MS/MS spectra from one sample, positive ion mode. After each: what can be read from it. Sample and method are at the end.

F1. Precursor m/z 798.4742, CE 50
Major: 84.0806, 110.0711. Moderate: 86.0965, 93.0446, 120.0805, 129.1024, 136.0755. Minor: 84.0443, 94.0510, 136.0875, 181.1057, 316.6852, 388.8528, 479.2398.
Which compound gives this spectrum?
By mass alone: 136.0755 C8H10NO+, 129.1024 C6H13N2O+, 120.0805 C8H10N+, 110.0711 C5H8N3+, 93.0446 C5H5N2+, 86.0965 C5H12N+, 84.0806 C5H10N+, 84.0443 C4H6NO+. Commonly read as 120.0805 (phenylalanine immonium), 110.0711 (histidine immonium), 86.0965 (leucine or isoleucine immonium), though other structures fit. The spectrum may be mixed. RT 15.2 min.

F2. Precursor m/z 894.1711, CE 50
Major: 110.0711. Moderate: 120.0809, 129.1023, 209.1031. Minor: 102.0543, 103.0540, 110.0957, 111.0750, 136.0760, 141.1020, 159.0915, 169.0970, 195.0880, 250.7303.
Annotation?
By mass alone: 169.0970 C8H13N2O2+, 159.0915 C10H11N2+, 141.1020 C7H13N2O+, 129.1023 C6H13N2O+, 120.0809 C8H10N+, 110.0711 C5H8N3+, 103.0540 C8H7+. Commonly read as 120.0809 (phenylalanine immonium), 110.0711 (histidine immonium), though other structures fit. The spectrum may be mixed. RT 15.2 min.

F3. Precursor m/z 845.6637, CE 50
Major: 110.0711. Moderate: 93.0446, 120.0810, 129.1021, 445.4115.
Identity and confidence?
By mass alone: 129.1021 C6H13N2O+, 120.0810 C8H10N+, 110.0711 C5H8N3+, 93.0446 C5H5N2+. Commonly read as 120.0810 (phenylalanine immonium), 110.0711 (histidine immonium), though other structures fit. The spectrum may be mixed. RT 15.2 min.

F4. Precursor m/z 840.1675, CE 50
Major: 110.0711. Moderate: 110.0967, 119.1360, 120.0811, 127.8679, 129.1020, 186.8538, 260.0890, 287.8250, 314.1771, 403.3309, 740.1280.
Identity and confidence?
Tentative composition C25H43N7O17P3S+. What was isolated is the M+2 isotope of that ion. (p = 0.52) The spectrum may be mixed. RT 15.2 min.

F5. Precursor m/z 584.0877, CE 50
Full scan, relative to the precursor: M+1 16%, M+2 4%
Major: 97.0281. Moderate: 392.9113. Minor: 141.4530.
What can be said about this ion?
Ion formula C15H28N3O17P2+; adduct and structure open. A better scan would help confirm this. (p = 0.90). RT 15.2 min.
Structure candidates for C15H24N2O17P2 [M+NH4]+, most likely first: O=c1ccn(C2OC(COP(=O)(O)OP(=O)(O)OC3OC(C(O)CO)C(O)C3O)C(O)C2O)c(=O)[nH]1, p=0.10; Uridine diphosphate glucose, O=c1nc(O)ccn1C1OC(COP(=O)(O)OP(=O)(O)OC2OC(CO)C(O)C(O)C2O)C(O)C1O, p=0.05; O=c1ccn(C2OC(COP(=O)(O)OP(=O)(O)OCC3(O)OC(CO)C(O)C3O)C(O)C2O)c(=O)[nH]1, p=0.03; O=c1ccn(C2OC(COP(=O)(OC3OC(CO)C(O)C(O)C3O)OP(=O)(O)O)C(O)C2O)c(=O)[nH]1, p=0.03; none of these, p=0.79
Assigned peaks: m/z 392.9113 C6H5NO15P2+•; m/z 97.0281 C5H5O2+

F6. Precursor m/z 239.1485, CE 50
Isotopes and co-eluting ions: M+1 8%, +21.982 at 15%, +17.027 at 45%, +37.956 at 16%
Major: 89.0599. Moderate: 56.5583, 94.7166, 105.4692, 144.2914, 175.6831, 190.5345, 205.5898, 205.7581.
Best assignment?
Ion formula C10H23O6+; adduct and structure open. A better scan would help confirm this. Much of the strong signal is not assigned to this ion. RT 15.2 min.

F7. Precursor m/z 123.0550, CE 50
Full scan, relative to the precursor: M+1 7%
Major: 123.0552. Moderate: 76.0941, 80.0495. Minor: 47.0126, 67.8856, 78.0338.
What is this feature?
Ion C6H7N2O+, likely [M+H]+ of C6H6N2O; structure open. (p = 0.85). RT 15.2 min.
Structure candidates for C6H6N2O [M+H]+, most likely first: Nicotinamide, NC(=O)c1cccnc1, p=0.37; Isonicotinamide, NC(=O)c1ccncc1, p=0.05; none of these, p=0.58
Assigned peaks: m/z 123.0552 precursor; m/z 80.0495 C5H6N+; m/z 78.0338 C5H4N+

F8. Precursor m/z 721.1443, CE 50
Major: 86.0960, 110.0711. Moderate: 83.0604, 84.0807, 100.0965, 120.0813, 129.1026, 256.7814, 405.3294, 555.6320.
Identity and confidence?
By mass alone: 110.0711 C5H8N3+, 86.0960 C5H12N+, 84.0807 C5H10N+, 83.0604 C4H7N2+. Commonly read as 110.0711 (histidine immonium), 86.0960 (leucine or isoleucine immonium), 84.0807 (lysine or pipecolate immonium), though other structures fit. The spectrum may be mixed. RT 15.2 min.

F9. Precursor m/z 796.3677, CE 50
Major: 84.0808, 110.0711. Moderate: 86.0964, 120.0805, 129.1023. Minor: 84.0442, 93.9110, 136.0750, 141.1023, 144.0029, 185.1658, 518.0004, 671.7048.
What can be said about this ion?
By mass alone: 141.1023 C7H13N2O+, 129.1023 C6H13N2O+, 120.0805 C8H10N+, 110.0711 C5H8N3+, 86.0964 C5H12N+, 84.0808 C5H10N+, 84.0442 C4H6NO+. Commonly read as 120.0805 (phenylalanine immonium), 110.0711 (histidine immonium), 86.0964 (leucine or isoleucine immonium), though other structures fit. The spectrum may be mixed. RT 15.2 min.

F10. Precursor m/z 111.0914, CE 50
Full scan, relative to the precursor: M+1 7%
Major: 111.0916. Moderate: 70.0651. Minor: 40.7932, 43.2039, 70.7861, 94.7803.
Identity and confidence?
Ion formula C6H11N2+; adduct and structure open. A better scan would help confirm this. (p = 0.97). RT 15.3 min.
Assigned peaks: m/z 111.0916 precursor; m/z 70.0651 C4H8N+

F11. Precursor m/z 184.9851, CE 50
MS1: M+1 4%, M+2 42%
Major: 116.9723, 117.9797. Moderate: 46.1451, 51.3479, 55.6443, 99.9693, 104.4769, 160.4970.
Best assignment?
Likely inorganic or metal-containing ion. A better scan would help confirm this. (p = 0.78). RT 15.3 min.

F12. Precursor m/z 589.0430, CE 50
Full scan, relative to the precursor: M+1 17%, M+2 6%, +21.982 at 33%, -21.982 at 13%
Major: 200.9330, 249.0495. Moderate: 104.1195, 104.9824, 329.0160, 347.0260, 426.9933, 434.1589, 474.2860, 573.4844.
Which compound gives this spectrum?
Ion formula C15H24N2NaO17P2+; adduct and structure open. RT 15.3 min.

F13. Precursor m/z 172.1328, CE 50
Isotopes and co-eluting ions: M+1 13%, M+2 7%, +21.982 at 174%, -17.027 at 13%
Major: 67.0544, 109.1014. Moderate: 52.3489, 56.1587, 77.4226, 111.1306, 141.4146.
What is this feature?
Ion formula C9H18NO2+; adduct and structure open. Much of the strong signal is not assigned to this ion. RT 15.3 min.

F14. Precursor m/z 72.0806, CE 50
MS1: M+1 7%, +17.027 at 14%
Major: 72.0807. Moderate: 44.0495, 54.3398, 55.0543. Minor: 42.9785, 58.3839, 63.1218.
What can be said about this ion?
Ion C4H10N+, likely [M+H]+ of C4H9N; structure open. (p = 0.83). RT 15.3 min.
Structure candidates for C4H9N [M+H]+, most likely first: Pyrrolidine, C1CCNC1, p=0.18; N-methylprop-1-en-2-amine, C=C(C)NC, p=0.03; none of these, p=0.79
Assigned peaks: m/z 72.0807 precursor; m/z 55.0543 C4H7+; m/z 44.0495 C2H6N+

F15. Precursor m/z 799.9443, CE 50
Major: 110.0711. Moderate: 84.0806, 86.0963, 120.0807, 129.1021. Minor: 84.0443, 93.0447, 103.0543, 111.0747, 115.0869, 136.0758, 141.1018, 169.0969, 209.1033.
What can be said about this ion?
By mass alone: 169.0969 C8H13N2O2+, 136.0758 C8H10NO+, 129.1021 C6H13N2O+, 120.0807 C8H10N+, 110.0711 C5H8N3+, 93.0447 C5H5N2+, 86.0963 C5H12N+, 84.0806 C5H10N+, 84.0443 C4H6NO+. Commonly read as 120.0807 (phenylalanine immonium), 110.0711 (histidine immonium), 86.0963 (leucine or isoleucine immonium), though other structures fit. The spectrum may be mixed. RT 15.3 min.

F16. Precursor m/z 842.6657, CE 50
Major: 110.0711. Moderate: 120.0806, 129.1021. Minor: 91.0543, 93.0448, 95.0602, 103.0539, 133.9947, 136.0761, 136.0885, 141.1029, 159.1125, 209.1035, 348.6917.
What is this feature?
By mass alone: 129.1021 C6H13N2O+, 120.0806 C8H10N+, 110.0711 C5H8N3+, 103.0539 C8H7+, 95.0602 C5H7N2+, 93.0448 C5H5N2+, 91.0543 C7H7+. Commonly read as 120.0806 (phenylalanine immonium), 110.0711 (histidine immonium), though other structures fit. The spectrum may be mixed. RT 15.3 min.

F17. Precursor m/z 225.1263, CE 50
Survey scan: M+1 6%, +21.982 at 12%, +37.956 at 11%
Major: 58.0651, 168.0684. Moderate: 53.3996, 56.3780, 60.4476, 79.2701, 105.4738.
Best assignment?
Ion formula C8H21N2O3S+; adduct and structure open. (p = 1.00). RT 15.3 min.
Structure candidates for C8H21N2O3S [M]+, most likely first: 3-aminopropyl-dimethyl-(3-sulfopropyl)azanium, C[N+](C)(CCCN)CCCS(=O)(=O)O, p=0.30; none of these, p=0.70
Assigned peaks: m/z 168.0684 C5H14NO3S+; m/z 58.0651 C3H8N+

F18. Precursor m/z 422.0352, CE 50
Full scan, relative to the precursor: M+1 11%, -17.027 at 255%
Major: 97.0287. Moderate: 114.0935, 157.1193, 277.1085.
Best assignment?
[M+NH4]+ of C9H14N2O12P2; probably Uridine 5'-diphosphate, O=c1ccn(C2OC(COP(=O)(O)OP(=O)(O)O)C(O)C2O)c(=O)[nH]1 or a near isomer. (p = 0.80). RT 15.3 min.
Structure candidates for C9H14N2O12P2 [M+NH4]+, most likely first: Uridine 5'-diphosphate, O=c1ccn(C2OC(COP(=O)(O)OP(=O)(O)O)C(O)C2O)c(=O)[nH]1, p=0.43; none of these, p=0.57
Assigned peaks: m/z 97.0287 C5H5O2+

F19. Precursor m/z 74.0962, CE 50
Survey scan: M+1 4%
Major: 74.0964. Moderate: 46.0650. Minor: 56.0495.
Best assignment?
Ion formula C4H12N+; adduct and structure open. Possibly formed in the source. (p = 1.00). RT 15.3 min.
Assigned peaks: m/z 74.0964 precursor; m/z 46.0650 C2H8N+

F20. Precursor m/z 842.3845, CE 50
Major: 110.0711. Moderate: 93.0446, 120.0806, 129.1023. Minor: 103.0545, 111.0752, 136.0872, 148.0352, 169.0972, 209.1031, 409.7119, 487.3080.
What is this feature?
By mass alone: 169.0972 C8H13N2O2+, 136.0872 C7H10N3+, 129.1023 C6H13N2O+, 120.0806 C8H10N+, 110.0711 C5H8N3+, 103.0545 C8H7+, 93.0446 C5H5N2+. Commonly read as 120.0806 (phenylalanine immonium), 110.0711 (histidine immonium), though other structures fit. The spectrum may be mixed. RT 15.3 min.

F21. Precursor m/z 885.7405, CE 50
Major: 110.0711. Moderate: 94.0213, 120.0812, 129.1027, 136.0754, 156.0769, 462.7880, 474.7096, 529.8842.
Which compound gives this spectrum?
By mass alone: 156.0769 C6H10N3O2+, 136.0754 C8H10NO+, 110.0711 C5H8N3+. Commonly read as 136.0754 (tyrosine immonium), 110.0711 (histidine immonium), though other structures fit. The spectrum may be mixed. RT 15.3 min.

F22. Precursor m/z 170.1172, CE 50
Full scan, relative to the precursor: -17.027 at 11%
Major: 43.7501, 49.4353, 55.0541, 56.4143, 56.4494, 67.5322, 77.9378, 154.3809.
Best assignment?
Ion formula C9H16NO2+; adduct and structure open. A better scan would help confirm this. Much of the strong signal is not assigned to this ion. RT 15.3 min.

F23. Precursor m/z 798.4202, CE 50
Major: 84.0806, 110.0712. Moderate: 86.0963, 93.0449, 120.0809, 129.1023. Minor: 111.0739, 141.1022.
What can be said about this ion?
By mass alone: 141.1022 C7H13N2O+, 129.1023 C6H13N2O+, 120.0809 C8H10N+, 110.0712 C5H8N3+, 93.0449 C5H5N2+, 86.0963 C5H12N+, 84.0806 C5H10N+. Commonly read as 120.0809 (phenylalanine immonium), 110.0712 (histidine immonium), 86.0963 (leucine or isoleucine immonium), though other structures fit. The spectrum may be mixed. RT 15.3 min.

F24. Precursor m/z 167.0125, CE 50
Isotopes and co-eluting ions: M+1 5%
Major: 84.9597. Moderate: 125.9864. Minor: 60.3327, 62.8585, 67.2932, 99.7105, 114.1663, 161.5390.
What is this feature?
Probably not a sample metabolite as such: calcium adduct ion, CaC5H7N2O2+. A better scan would help confirm this. (p = 0.87). RT 15.3 min.

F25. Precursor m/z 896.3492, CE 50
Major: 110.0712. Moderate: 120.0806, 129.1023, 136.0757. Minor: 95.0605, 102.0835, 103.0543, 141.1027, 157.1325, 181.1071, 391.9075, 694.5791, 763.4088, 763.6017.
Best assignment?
By mass alone: 136.0757 C8H10NO+, 129.1023 C6H13N2O+, 120.0806 C8H10N+, 110.0712 C5H8N3+, 103.0543 C8H7+, 95.0605 C5H7N2+. Commonly read as 120.0806 (phenylalanine immonium), 110.0712 (histidine immonium), though other structures fit. The spectrum may be mixed. RT 15.3 min.

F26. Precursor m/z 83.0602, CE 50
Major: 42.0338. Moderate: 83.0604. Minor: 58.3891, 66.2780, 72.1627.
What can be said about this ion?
Ion formula C4H7N2+; adduct and structure open. A better scan would help confirm this. (p = 0.98). RT 15.3 min.
Assigned peaks: m/z 83.0604 precursor; m/z 42.0338 C2H4N+

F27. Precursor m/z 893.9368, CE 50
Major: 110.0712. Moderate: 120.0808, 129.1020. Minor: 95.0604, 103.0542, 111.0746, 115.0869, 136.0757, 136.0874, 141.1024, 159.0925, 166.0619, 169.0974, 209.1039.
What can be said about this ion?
By mass alone: 136.0757 C8H10NO+, 129.1020 C6H13N2O+, 120.0808 C8H10N+, 110.0712 C5H8N3+, 103.0542 C8H7+, 95.0604 C5H7N2+. Commonly read as 120.0808 (phenylalanine immonium), 110.0712 (histidine immonium), though other structures fit. The spectrum may be mixed. RT 15.3 min.

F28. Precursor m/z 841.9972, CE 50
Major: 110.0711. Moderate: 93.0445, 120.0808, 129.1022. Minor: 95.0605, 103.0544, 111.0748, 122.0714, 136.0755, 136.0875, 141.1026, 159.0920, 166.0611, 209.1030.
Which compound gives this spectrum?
By mass alone: 136.0755 C8H10NO+, 129.1022 C6H13N2O+, 120.0808 C8H10N+, 110.0711 C5H8N3+, 95.0605 C5H7N2+, 93.0445 C5H5N2+. Commonly read as 120.0808 (phenylalanine immonium), 110.0711 (histidine immonium), though other structures fit. The spectrum may be mixed. RT 15.3 min.

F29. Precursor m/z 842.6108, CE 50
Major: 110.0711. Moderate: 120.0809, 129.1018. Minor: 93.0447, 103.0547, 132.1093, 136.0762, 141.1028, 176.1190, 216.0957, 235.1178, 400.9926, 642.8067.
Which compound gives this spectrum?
By mass alone: 129.1018 C6H13N2O+, 120.0809 C8H10N+, 110.0711 C5H8N3+, 93.0447 C5H5N2+. Commonly read as 120.0809 (phenylalanine immonium), 110.0711 (histidine immonium), though other structures fit. The spectrum may be mixed. RT 15.3 min.

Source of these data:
Species: Homo sapiens (uninfected)
MS platform: Thermo Orbitrap Exploris 240
Dose: 41 µM
Health: uninfected
Time: 12 h
Material: red blood cells
Sample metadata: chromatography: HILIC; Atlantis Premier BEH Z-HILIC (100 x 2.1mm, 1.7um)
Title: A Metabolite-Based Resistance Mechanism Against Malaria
